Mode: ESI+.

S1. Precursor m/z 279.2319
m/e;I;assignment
57.0704;0.177;C4H9+
67.0546;0.756;C5H7+
80.9481;0.671;
81.0701;1.000;C6H9+ loss of C12H22O2
82.9451;0.199;
90.9767;0.391;
91.8886;0.166;
95.0857;0.908;C7H11+ loss of C11H20O2
121.1014;0.262;C9H13+ loss of C9H18O2
135.1174;0.155;C10H15+ loss of C8H16O2
137.1327;0.238;C10H17+ loss of C8H14O2
147.0681;0.172;
149.0237;0.665;
216.9506;0.182;
219.0574;0.465;
225.1025;0.195;
271.8377;0.156;
279.2331;0.181;C18H31O2+ (precursor)
Best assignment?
The ion is C18H31O2+. A better scan would help confirm this. Confidence 0.98. RT 4.3 min.

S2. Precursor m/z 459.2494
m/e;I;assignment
123.0442;0.393;C7H7O2+
151.0755;1.000;C9H11O2+
152.0785;0.118;
Best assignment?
Tentative composition C25H35N2O6+. This ion alone may not settle the call. Confidence 0.52. RT 3.9 min.

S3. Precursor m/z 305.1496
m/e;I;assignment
81.0700;0.122;C6H9+
90.9767;0.596;
91.8875;0.082;
93.0699;0.091;C7H9+
97.0650;0.130;C6H9O+
113.0598;0.149;C6H9O2+ loss of C10H12N2O2
138.0916;0.116;C8H12NO+ loss of C8H9NO3
180.1021;0.428;C10H14NO2+ loss of C6H7NO2
242.1169;0.106;C15H16NO2+ loss of CH5NO2
243.1490;0.082;C15H19N2O+ loss of CH2O3
244.1211;0.113;C14H16N2O2+•
245.1286;0.478;C14H17N2O2+ loss of C2H4O2
259.1443;0.231;C15H19N2O2+ loss of CH2O2
260.1288;0.073;C15H18NO3+ loss of CH3NO
260.1478;0.077;
287.1389;1.000;C16H19N2O3+ loss of H2O
288.1425;0.262;
305.1497;0.410;C16H21N2O4+ (precursor)
Best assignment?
Likely formula C16H20N2O4 ([M+H]+, ion C16H21N2O4+). Confidence 0.84. RT 3.6 min.
Candidates for C16H20N2O4 [M+H]+, with the chance of each: CCC1C(=O)NC(C=C2NC(=O)C(CCC(=O)O)=C2C)=C1C (8%) | CCC1=C(C=C2NC(=O)C(CCC(=O)O)=C2C)NC(=O)C1C (5%) | not listed (87%)

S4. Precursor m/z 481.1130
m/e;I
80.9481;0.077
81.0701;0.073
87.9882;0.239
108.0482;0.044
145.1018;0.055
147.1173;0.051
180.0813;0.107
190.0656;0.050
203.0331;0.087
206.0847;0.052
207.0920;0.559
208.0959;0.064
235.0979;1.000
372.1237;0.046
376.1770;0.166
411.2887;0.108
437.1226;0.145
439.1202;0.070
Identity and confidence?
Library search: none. No confident formula. Mass differences fit CO2 to 437.1226. Fragments with one fitting formula: 147.1173 C11H15+, 145.1018 C11H13+, 81.0701 C6H9+. RT 4.3 min.

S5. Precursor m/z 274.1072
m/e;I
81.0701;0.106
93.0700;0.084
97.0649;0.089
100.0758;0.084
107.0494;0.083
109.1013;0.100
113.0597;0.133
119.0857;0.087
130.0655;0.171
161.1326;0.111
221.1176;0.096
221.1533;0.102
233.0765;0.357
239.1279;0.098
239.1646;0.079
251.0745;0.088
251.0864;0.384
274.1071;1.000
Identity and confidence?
Tentative composition C15H16NO4+. A better scan would help confirm this. RT 3.0 min.

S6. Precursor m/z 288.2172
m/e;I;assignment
90.9767;0.095;
111.0806;0.180;C7H11O+ loss of C8H19NO3
115.0756;0.059;C6H11O2+ loss of C9H19NO2
121.1015;0.043;C9H13+ loss of C6H17NO4
165.1276;0.131;
220.9348;0.043;
225.1486;1.000;C13H21O3+ loss of C2H9NO
226.1521;0.151;
Annotation?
Likely formula C15H26O4 ([M+NH4]+, ion C15H30NO4+). Confidence 0.84. RT 3.1 min.

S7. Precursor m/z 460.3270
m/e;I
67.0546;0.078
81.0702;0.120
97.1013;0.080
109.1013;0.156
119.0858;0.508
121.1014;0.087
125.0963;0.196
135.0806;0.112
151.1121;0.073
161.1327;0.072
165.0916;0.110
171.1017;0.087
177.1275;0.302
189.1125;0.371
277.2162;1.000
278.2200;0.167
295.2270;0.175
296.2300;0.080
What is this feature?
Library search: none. No confident formula. Fragments with one fitting formula: 171.1017 C9H15O3+, 165.0916 C10H13O2+, 161.1327 C12H17+, 151.1121 C10H15O+, 135.0806 C9H11O+, 125.0963 C8H13O+, 121.1014 C9H13+, 119.0858 C9H11+, 109.1013 C8H13+, 97.1013 C7H13+, 81.0702 C6H9+, 67.0546 C5H7+. RT 5.4 min.

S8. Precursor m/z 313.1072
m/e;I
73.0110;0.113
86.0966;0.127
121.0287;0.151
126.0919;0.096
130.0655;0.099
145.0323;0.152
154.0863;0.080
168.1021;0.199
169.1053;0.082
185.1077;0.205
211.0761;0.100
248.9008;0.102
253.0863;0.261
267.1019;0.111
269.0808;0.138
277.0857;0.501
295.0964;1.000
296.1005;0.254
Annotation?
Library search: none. Tentative formulas, best first: C10H21N2O7S+ (score 0.61, explains 81%). Top candidate: [M+H]+ of C10H20N2O7S. If C10H21N2O7S+: assigned ions: 295.0964 C10H19N2O6S+, 277.0857 C10H17N2O5S+, 269.0808 C8H17N2O6S+, 267.1019 C9H19N2O5S+, 253.0863 C8H17N2O5S+, 168.1021 C9H14NO2+, 154.0863 C8H12NO2+, 145.0323 C6H9O2S+, 130.0655 C9H8N+, 126.0919 C7H12NO+, 121.0287 C7H5O2+, 86.0966 C5H12N+, 73.0110 C3H5S+. Mass differences fit H2O to 295.0964, 2 H2O to 277.0857, CH2O2 to 267.1019, C2H4O2 to 253.0863. RT 3.0 min.

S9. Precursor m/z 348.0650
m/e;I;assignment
111.0555;1.000;C5H7N2O+
112.0588;0.055;
137.0349;0.479;C6H5N2O2+
180.0770;0.216;C8H10N3O2+ loss of C7H4O3S
224.1282;0.073;
348.0650;0.153;C15H14N3O5S+ (precursor)
Which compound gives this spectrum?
[M+H]+ of C15H13N3O5S; best candidate, uncertain: 5'-Hydroxypiroxicam, CN1C(C(=O)Nc2ccc(O)cn2)=C(O)c2ccccc2S1(=O)=O. Class: Benzothiazines. Confidence 0.56. RT 3.8 min.
Candidates for C15H13N3O5S [M+H]+, with the chance of each: 5'-Hydroxypiroxicam, CN1C(C(=O)Nc2ccc(O)cn2)=C(O)c2ccccc2S1(=O)=O (56%) | CN1C(C(=O)Nc2ncccc2O)=C(O)c2ccccc2S1(=O)=O (19%) | CN1C(C(=O)N=c2ccccn2O)=C(O)c2ccccc2S1(=O)=O (6%) | CN1C(C(=O)Nc2cc(=O)cc[nH]2)=C(O)c2ccccc2S1(=O)=O (4%) | not listed (15%)

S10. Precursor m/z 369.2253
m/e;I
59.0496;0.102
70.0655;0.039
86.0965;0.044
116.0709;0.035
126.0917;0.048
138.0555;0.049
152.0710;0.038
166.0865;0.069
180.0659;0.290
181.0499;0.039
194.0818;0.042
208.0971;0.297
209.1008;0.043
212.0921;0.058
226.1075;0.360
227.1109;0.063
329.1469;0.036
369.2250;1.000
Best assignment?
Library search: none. No confident formula. Fragments with one fitting formula: 152.0710 C8H10NO2+, 138.0555 C7H8NO2+, 126.0917 C7H12NO+, 116.0709 C5H10NO2+, 86.0965 C5H12N+, 70.0655 C4H8N+, 59.0496 C3H7O+. RT 3.2 min.

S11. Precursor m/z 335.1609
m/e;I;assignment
101.1076;0.089;C5H13N2+
108.0810;0.073;C7H10N+
126.0919;0.107;C7H12NO+
150.0918;0.135;C9H12NO+ loss of C8H11NO4
166.0866;0.088;C9H12NO2+ loss of C8H11NO3
168.1023;0.313;C9H14NO2+ loss of C8H9NO3
207.0921;1.000;C14H11N2+ loss of C3H12O5
208.0951;0.169;
210.1129;0.342;C11H16NO3+ loss of C6H7NO2
211.1166;0.075;
229.1337;0.079;C14H17N2O+ loss of C3H6O4
243.1135;0.069;C14H15N2O2+ loss of C3H8O3
257.1286;0.821;C15H17N2O2+ loss of C2H6O3
275.1755;0.083;
285.1235;0.668;C16H17N2O3+ loss of CH6O2
286.1273;0.141;
303.1341;0.597;C16H19N2O4+ loss of CH4O
304.1377;0.178;
What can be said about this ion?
The ion is C17H23N2O5+. A better scan would help confirm this. Confidence 0.94. RT 3.3 min.

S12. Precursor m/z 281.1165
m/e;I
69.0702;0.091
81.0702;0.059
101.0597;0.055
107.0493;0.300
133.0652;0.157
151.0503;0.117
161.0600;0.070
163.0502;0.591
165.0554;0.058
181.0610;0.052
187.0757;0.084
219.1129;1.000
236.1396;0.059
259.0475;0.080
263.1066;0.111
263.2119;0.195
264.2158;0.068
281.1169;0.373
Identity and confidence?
The ion is C18H17O3+. A better scan would help confirm this. Much of the strong signal is not assigned to this ion. RT 3.1 min.

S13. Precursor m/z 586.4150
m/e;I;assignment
59.0496;1.000;C3H7O+
63.9313;0.052;
79.9327;0.053;
87.0442;0.376;C4H7O2+
88.9860;0.053;
89.0598;0.172;C4H9O2+
99.0804;0.052;C6H11O+
101.0962;0.060;C6H13O+
115.0757;0.094;C6H11O2+
117.0912;0.409;C6H13O2+
133.0863;0.088;C6H13O3+
175.1332;0.223;C9H19O3+
201.9206;0.062;
233.1753;0.069;C12H25O4+
275.9243;0.057;
368.8724;0.058;
381.3739;0.055;C25H49O2+
476.2260;0.060;
What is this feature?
Likely formula C28H56O11 ([M+NH4]+, ion C28H60NO11+). Class: Organooxygen compounds. Confidence 0.82. RT 4.8 min.

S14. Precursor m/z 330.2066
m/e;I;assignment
69.0702;0.059;C5H9+
81.0700;0.038;C6H9+
85.1013;0.050;C6H13+
86.0965;0.169;C5H12N+
93.0699;0.036;C7H9+
95.0856;0.044;C7H11+
107.0857;0.032;C8H11+
112.0758;0.085;C6H10NO+
113.0963;0.053;C7H13O+
121.1013;0.043;C9H13+
123.0443;0.065;C7H7O2+
139.1121;0.040;C9H15O+ loss of C11H13NO2
149.0601;0.038;C9H9O2+ loss of C11H19NO
163.0391;0.032;C9H7O3+ loss of C11H21N
201.0915;0.033;C13H13O2+ loss of C7H15NO
277.2163;0.063;
295.2269;0.099;
330.2065;1.000;C20H28NO3+ (precursor)
Annotation?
Likely formula C20H27NO3 ([M+H]+, ion C20H28NO3+). Confidence 0.89. RT 4.5 min.
Candidates for C20H27NO3 [M+H]+, with the chance of each: O=C(C=CCCCCC=Cc1ccc(O)c(O)c1)N1CCCCC1 (in silico) (22%) | not listed (78%)

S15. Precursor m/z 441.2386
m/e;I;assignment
83.0856;0.050;C6H11+
107.0493;0.122;C7H7O+
126.0917;0.103;C7H12NO+
152.0708;0.043;C8H10NO2+
182.0817;0.069;C9H12NO3+
207.0921;0.152;C14H11N2+
208.0967;0.047;
223.0867;0.055;C14H11N2O+
288.1230;0.233;C16H18NO4+ loss of C9H15NO
316.1544;1.000;C18H22NO4+ loss of C7H11NO
317.1584;0.216;
Identity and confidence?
Tentative composition C25H33N2O5+. Confidence 0.80. RT 3.5 min.

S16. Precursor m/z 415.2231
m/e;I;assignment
94.0652;0.143;C6H8N+
107.0492;1.000;C7H7O+
108.0527;0.098;
126.0914;0.073;C7H12NO+
136.0761;0.071;C8H10NO+
154.0864;0.588;C8H12NO2+
155.0897;0.047;
156.1017;0.097;C8H14NO2+
166.0863;0.549;C9H12NO2+
167.0899;0.061;
258.1125;0.077;C15H16NO3+ loss of C8H15NO2
260.1282;0.437;C15H18NO3+ loss of C8H13NO2
261.1314;0.059;
272.1282;0.077;C16H18NO3+ loss of C7H13NO2
290.1020;0.112;C15H16NO5+ loss of C8H15N
291.0972;0.127;C14H15N2O5+ loss of C9H16
291.1704;0.220;C16H23N2O3+ loss of C7H8O2
319.2241;0.046;
What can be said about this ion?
Likely formula C23H30N2O5 ([M+H]+, ion C23H31N2O5+). Confidence 0.80. RT 3.4 min.

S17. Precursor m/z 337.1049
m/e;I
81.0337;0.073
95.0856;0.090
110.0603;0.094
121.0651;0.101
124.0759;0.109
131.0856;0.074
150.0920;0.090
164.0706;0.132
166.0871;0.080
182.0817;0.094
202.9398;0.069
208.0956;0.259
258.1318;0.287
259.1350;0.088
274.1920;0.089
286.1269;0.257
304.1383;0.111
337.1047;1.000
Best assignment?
The ion is C18H18NaO5+. This ion alone may not settle the call. RT 3.3 min.

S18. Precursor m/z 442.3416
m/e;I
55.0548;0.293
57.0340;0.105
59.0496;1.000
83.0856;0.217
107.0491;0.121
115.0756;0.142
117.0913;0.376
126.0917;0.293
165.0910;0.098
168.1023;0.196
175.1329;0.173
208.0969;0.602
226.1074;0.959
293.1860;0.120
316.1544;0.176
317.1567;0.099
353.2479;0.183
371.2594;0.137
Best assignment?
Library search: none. No confident formula. Fragments with one fitting formula: 126.0917 C7H12NO+, 117.0913 C6H13O2+, 115.0756 C6H11O2+, 107.0491 C7H7O+, 83.0856 C6H11+, 59.0496 C3H7O+, 57.0340 C3H5O+, 55.0548 C4H7+. RT 3.8 min.

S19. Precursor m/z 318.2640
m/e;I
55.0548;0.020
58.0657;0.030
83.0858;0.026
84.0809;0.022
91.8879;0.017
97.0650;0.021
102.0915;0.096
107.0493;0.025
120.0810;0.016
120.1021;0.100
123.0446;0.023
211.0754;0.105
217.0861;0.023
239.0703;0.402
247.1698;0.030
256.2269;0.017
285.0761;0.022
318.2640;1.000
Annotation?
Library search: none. No confident formula. Fragments with one fitting formula: 120.1021 C5H14NO2+, 107.0493 C7H7O+, 102.0915 C5H12NO+, 97.0650 C6H9O+, 84.0809 C5H10N+, 83.0858 C6H11+, 58.0657 C3H8N+. RT 3.1 min.

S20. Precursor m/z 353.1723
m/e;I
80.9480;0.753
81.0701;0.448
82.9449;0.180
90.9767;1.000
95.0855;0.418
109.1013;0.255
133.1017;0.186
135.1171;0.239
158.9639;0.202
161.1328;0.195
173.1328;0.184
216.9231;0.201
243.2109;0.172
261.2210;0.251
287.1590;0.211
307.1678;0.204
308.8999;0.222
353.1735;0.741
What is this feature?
Tentative composition C20H26NaO4+. A better scan would help confirm this. RT 5.1 min.

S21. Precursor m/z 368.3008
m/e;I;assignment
52.9821;0.044;
59.0496;1.000;C3H7O+
60.0649;0.041;
61.9459;0.049;
67.0546;0.050;C5H7+
79.0543;0.054;C6H7+
81.0701;0.079;C6H9+
101.9675;0.050;
105.0700;0.053;C8H9+
116.0710;0.057;
117.0913;0.269;C6H13O2+
121.1014;0.099;C9H13+
132.0116;0.255;
204.2208;0.057;
233.1129;0.084;
310.1837;0.163;
338.3495;0.058;
Annotation?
Likely formula C18H38O6 ([M+NH4]+, ion C18H42NO6+). Confidence 0.89. RT 4.3 min.
Candidates for C18H38O6 [M+NH4]+, with the chance of each: CCCOC(C)COC(C)COC(C)COC(C)COC(C)CO (19%) | CC(O)COC(C)COC(C)COC(C)COC(C)COC(C)C (in silico) (14%) | CC(C)OC(C)COC(C)COC(C)COC(C)COC(C)CO (6%) | CCCOCC(C)OCC(C)OCC(C)OCC(C)OCC(C)O (6%) | not listed (55%)

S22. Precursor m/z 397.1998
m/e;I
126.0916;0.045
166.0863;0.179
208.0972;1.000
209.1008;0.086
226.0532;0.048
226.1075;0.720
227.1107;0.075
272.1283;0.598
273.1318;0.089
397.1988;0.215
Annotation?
The ion is C22H30NaO5+. This ion alone may not settle the call. Much of the strong signal is not assigned to this ion. RT 3.7 min.

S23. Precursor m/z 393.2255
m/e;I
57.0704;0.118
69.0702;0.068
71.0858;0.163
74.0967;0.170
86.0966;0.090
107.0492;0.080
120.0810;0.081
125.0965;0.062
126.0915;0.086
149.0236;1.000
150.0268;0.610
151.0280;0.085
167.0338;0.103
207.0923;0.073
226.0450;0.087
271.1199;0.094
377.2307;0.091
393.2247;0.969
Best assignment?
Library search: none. No confident formula. Fragments with one fitting formula: 126.0915 C7H12NO+, 125.0965 C8H13O+, 120.0810 C8H10N+, 107.0492 C7H7O+, 86.0966 C5H12N+, 74.0967 C4H12N+, 71.0858 C5H11+, 69.0702 C5H9+, 57.0704 C4H9+. RT 3.3 min.

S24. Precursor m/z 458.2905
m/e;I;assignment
70.0654;0.088;C4H8N+
72.0811;0.097;C4H10N+
81.0336;0.067;C5H5O+
84.0810;0.107;C5H10N+
86.0966;0.250;C5H12N+
119.0853;0.055;C9H11+
130.0867;0.057;C6H12NO2+
142.9675;0.058;
143.1047;0.052;
174.1554;0.057;
182.9794;0.062;
184.9814;0.060;
185.1649;0.071;
336.0417;0.058;
389.8555;0.058;
414.3000;0.385;C26H40NO3+ loss of CO2
415.3044;0.143;
458.2899;1.000;C27H40NO5+ (precursor)
What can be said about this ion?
Tentative composition C27H40NO5+. Confidence 0.76. RT 3.1 min.
Candidates for C27H41NO6 [M+H-H2O]+, with the chance of each: Hydrocortamate, CCN(CC)CC(=O)OCC(=O)C1(O)CCC2C3CCC4=CC(=O)CCC4(C)C3C(O)CC21C (20%) | not listed (80%)

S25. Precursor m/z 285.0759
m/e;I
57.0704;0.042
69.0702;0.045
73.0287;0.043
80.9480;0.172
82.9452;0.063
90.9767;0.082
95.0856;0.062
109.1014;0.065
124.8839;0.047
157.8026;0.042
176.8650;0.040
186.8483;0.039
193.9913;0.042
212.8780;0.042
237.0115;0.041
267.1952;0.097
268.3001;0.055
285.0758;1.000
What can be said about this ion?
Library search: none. No confident formula. Fragments with one fitting formula: 73.0287 C3H5O2+, 69.0702 C5H9+, 57.0704 C4H9+. RT 4.5 min.

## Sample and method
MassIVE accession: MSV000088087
